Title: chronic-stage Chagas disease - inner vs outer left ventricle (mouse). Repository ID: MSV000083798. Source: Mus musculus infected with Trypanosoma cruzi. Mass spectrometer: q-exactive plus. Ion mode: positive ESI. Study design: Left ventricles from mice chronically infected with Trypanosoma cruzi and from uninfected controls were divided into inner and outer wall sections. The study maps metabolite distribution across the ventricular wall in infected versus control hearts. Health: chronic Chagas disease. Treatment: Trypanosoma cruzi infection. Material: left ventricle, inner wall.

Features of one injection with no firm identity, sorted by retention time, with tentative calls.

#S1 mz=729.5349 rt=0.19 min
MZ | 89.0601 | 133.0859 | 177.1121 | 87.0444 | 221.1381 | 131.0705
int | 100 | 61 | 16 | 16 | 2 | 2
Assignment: Best ion formula, uncertain: C37H77O13+. Class: Organooxygen compounds. Estimated probability 0.82.
Peaks:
89.0601 C4H9O2+
87.0444 C4H7O2+

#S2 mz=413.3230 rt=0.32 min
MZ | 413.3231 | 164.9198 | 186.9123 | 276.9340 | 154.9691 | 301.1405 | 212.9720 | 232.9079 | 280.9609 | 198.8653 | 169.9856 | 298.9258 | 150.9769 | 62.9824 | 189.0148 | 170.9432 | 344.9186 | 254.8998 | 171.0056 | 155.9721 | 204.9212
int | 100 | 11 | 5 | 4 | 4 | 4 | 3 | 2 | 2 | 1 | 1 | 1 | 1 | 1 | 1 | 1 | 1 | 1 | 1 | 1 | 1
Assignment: Best ion formula, uncertain: C22H46NaO5+. This ion alone may not settle the call.

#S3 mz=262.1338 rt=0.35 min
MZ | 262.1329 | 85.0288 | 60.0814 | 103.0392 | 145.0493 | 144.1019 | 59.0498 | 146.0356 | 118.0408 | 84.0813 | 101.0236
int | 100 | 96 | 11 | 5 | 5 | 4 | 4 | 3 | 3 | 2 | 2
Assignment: Low-mass fragments fit 85.0288 C4H5O2+, 60.0814 C3H10N+. Often a marker: 85.0288 (the acylcarnitine marker); isomers are possible.

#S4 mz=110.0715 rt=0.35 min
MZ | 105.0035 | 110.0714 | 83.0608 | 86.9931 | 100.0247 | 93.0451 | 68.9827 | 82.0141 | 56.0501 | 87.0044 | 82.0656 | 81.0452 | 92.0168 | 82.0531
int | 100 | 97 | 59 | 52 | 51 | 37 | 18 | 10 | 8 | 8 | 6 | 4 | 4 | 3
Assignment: Likely formula C5H7N3 ([M+H]+, ion C5H8N3+). Much of the strong signal is not assigned to this ion.

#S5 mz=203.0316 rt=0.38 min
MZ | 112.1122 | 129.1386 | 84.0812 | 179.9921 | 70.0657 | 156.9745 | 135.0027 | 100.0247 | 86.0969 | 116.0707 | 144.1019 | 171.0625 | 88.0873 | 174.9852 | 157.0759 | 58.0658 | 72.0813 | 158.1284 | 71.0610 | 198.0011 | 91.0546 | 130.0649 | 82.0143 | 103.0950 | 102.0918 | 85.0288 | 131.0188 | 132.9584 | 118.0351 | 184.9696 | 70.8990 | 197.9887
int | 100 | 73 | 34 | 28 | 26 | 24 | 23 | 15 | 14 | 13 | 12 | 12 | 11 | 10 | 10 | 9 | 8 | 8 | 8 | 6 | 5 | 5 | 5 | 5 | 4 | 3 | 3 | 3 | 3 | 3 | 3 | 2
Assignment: Low-mass fragments fit 91.0546 C7H7+, 71.0610 C3H7N2+, 70.0657 C4H8N+, 58.0658 C3H8N+. Often a marker: 70.0657 (proline immonium); isomers are possible.

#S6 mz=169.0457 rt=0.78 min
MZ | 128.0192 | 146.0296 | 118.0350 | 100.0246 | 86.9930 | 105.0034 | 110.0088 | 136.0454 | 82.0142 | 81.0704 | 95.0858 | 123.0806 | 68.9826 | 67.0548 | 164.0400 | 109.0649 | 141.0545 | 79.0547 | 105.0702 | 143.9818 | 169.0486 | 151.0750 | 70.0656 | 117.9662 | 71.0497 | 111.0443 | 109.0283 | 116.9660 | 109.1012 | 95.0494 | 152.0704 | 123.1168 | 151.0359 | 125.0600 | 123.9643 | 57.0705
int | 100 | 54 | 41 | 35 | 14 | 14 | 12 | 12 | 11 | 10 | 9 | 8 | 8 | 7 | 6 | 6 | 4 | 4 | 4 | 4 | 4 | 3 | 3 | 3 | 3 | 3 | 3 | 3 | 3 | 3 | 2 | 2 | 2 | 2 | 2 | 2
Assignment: Probably not a sample metabolite as such: magnesium adduct ion, MgC5H9N2O3+. This scan alone may not settle the call. Estimated probability 0.83.

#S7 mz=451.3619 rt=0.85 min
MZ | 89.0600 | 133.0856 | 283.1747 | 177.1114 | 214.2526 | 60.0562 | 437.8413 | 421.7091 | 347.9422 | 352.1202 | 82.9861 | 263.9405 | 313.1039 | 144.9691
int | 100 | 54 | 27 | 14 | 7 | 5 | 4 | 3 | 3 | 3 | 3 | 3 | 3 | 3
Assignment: Likely formula C24H50O7 ([M+H]+, ion C24H51O7+). Class: Organooxygen compounds. This scan alone may not settle the call. Estimated probability 0.84.
Possible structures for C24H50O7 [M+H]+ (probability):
0.19 Hexaethylene glycol monododecyl ether, CCCCCCCCCCCCOCCOCCOCCOCCOCCOCCO
0.03 CCCCCCCCCCC(C)OCCOCCOCCOCCOCCOCCO (in silico)
0.78 none of these
Peaks:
283.1747 C12H27O7+

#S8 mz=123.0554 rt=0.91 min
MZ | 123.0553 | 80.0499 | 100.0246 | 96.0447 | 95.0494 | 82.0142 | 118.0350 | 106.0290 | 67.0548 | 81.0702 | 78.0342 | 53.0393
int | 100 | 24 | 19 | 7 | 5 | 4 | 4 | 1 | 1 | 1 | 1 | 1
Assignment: Likely Nicotinamide, NC(=O)c1cccnc1 (C6H6N2O, [M+H]+).

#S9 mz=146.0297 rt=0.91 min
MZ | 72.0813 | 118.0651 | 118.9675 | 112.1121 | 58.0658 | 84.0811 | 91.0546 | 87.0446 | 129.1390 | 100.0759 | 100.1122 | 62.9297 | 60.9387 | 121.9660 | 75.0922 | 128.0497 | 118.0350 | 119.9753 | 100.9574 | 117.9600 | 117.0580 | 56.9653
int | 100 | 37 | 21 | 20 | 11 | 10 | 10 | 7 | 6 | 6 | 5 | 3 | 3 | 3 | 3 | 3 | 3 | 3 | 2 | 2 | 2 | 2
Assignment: Low-mass fragments fit 58.0658 C3H8N+.

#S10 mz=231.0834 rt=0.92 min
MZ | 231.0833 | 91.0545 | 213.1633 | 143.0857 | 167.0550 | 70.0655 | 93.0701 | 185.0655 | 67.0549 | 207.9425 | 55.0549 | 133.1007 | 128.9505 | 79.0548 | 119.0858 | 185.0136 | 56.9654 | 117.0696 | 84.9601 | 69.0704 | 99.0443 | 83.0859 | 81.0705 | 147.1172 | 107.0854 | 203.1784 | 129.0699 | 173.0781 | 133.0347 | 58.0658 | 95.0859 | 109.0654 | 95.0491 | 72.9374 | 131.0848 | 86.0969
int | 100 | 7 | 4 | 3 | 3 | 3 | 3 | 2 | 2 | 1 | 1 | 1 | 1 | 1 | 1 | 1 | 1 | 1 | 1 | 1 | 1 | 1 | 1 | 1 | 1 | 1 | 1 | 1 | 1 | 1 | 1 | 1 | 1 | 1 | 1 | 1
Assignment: Low-mass fragments fit 143.0857 C11H11+, 129.0699 C10H9+, 119.0858 C9H11+, 117.0696 C9H9+, 107.0854 C8H11+, 95.0491 C6H7O+, 93.0701 C7H9+, 91.0545 C7H7+, 81.0705 C6H9+, 79.0548 C6H7+, 69.0704 C5H9+, 67.0549 C5H7+, 55.0549 C4H7+. Often a marker: 91.0545 (benzyl or tropylium); isomers are possible.

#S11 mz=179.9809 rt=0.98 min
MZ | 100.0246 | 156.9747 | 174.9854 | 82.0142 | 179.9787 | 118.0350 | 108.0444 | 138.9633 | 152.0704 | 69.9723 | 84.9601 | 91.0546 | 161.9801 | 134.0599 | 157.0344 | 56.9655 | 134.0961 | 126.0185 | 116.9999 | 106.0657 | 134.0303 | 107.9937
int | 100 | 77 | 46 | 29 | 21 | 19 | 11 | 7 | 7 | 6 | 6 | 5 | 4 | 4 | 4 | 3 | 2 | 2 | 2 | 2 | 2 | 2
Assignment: Precursor loses SO3 to 100.0246.

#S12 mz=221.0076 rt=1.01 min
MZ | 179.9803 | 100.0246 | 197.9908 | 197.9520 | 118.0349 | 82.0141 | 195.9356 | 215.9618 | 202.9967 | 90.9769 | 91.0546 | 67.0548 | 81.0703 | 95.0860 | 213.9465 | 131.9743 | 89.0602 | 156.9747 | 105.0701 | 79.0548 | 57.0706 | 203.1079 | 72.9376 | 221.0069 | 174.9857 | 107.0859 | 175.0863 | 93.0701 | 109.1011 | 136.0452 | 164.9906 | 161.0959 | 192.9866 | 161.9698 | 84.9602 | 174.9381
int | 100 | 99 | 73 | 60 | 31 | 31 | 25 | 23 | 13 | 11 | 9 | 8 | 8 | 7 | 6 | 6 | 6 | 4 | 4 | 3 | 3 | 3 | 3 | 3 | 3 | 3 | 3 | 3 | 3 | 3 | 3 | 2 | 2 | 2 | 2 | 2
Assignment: Precursor loses H2O to 202.9967.

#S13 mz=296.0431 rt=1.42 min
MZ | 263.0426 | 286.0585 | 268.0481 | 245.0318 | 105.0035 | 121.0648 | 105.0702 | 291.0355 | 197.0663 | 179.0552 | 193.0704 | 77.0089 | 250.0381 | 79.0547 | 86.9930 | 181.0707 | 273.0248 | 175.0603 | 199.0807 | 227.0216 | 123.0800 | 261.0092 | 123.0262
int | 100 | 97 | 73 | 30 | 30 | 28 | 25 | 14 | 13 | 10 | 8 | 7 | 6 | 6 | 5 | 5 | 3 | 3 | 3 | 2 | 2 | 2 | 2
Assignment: Precursor loses CO to 268.0481. Low-mass fragments fit 121.0648 C8H9O+, 105.0702 C8H9+, 79.0547 C6H7+.

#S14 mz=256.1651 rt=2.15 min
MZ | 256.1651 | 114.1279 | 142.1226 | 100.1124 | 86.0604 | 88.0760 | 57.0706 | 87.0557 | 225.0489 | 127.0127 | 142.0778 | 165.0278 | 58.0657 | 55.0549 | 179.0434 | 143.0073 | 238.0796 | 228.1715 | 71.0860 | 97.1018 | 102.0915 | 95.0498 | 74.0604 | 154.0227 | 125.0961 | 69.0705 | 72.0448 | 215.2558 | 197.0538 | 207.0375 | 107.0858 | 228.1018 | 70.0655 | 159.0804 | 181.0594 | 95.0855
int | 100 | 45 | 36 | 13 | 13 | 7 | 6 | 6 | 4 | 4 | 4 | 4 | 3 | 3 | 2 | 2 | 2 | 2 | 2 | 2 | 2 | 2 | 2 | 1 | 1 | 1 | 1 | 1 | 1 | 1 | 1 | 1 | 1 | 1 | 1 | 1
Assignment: Best ion formula, uncertain: C12H22N3O3+. Estimated probability 0.60.
Peaks:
256.1651 C12H22N3O3+ (precursor)
142.1226 C8H16NO+
114.1279 C7H16N+
100.1124 C6H14N+
88.0760 C4H10NO+
87.0557 C3H7N2O+
86.0604 C4H8NO+
58.0657 C3H8N+
57.0706 C4H9+
55.0549 C4H7+

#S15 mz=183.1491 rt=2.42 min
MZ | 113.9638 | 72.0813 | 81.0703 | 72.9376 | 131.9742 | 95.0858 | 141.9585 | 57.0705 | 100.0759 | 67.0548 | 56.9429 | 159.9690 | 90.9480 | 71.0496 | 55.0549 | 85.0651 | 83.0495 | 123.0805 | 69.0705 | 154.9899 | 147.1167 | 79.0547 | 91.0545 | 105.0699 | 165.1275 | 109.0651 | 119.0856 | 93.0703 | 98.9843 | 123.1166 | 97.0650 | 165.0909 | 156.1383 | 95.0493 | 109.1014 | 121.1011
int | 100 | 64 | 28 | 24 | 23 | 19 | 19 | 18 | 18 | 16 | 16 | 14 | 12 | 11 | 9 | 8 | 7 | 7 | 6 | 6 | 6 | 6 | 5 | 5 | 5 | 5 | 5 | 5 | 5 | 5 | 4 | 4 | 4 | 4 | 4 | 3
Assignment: The ion is C10H19N2O+. This scan alone may not settle the call. Much of the strong signal is not assigned to this ion.
